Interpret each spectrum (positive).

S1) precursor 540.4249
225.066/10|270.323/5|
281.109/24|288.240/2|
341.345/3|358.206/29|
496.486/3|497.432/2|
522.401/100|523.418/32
Composition C31H58NO6+; not identified further. A better scan would help confirm this. Much of the strong signal is not assigned to this ion. Eluted at 1110 s.

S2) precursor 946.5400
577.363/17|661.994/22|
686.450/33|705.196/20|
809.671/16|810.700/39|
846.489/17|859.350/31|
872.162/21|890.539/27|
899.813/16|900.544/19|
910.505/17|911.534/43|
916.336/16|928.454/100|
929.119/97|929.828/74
Best ion formula, uncertain: C47H80NO18+. A better scan would help confirm this. Much of the strong signal is not assigned to this ion. Eluted at 1121 s.

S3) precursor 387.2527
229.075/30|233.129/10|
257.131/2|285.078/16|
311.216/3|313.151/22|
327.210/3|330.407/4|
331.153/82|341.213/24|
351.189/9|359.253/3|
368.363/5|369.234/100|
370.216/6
Best ion formula, uncertain: C24H35O4+. A better scan would help confirm this. Much of the strong signal is not assigned to this ion. Eluted at 1135 s.

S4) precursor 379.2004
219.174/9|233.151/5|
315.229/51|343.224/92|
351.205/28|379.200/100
Best ion formula, uncertain: C20H33ClNaO3+. (p = 0.57). Eluted at 1139 s.
Fragment ions: 379.200: C20H33ClNaO3+ precursor | 351.205: C19H33ClNaO2+ | 343.224: C20H32NaO3+ | 315.229: C19H32NaO2+ | 233.151: C13H22NaO2+ | 219.174: C15H23O+

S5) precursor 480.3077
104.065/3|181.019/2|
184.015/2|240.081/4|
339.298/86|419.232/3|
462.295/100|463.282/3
Tentatively the lipid LPE 18:1 (C23H46NO7P, [M+H]+). A better scan would help confirm this. (p = 0.67). Eluted at 1144 s.
Fragment ions: 462.295: C23H45NO6P+

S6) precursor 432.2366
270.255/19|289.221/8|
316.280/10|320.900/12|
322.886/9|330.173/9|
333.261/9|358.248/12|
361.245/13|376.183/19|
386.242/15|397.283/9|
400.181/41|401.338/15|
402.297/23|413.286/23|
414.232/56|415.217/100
Best ion formula, uncertain: C24H34NO6+. A better scan would help confirm this. Much of the strong signal is not assigned to this ion. Eluted at 1151 s.

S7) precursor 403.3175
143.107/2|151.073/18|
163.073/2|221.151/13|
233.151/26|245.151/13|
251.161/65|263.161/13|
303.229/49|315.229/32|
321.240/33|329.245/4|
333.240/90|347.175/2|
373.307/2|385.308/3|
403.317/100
No formula scored well. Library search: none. Eluted at 1152 s.

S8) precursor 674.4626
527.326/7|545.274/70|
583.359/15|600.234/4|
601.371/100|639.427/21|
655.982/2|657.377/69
Best ion formula, uncertain: C39H64NO8+. A better scan would help confirm this. Much of the strong signal is not assigned to this ion. Eluted at 1159 s.

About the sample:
Sample origin: Homo sapiens
Acquired on: LTQ Orbitrap Velos
Preparation in this study: Lipids extracted from infected cells; LC-MS on LTQ Orbitrap Velos in positive ionization mode.
This injection: method: lipidomics, positive ionization, LTQ Orbitrap Velos; treatment: icSARS-CoV delta ORF6 mutant infection; strain: 2B4; material: cells; time: 60 h post-infection; dose: MOI 5
Data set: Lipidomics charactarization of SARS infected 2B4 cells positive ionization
Keywords: proteomics
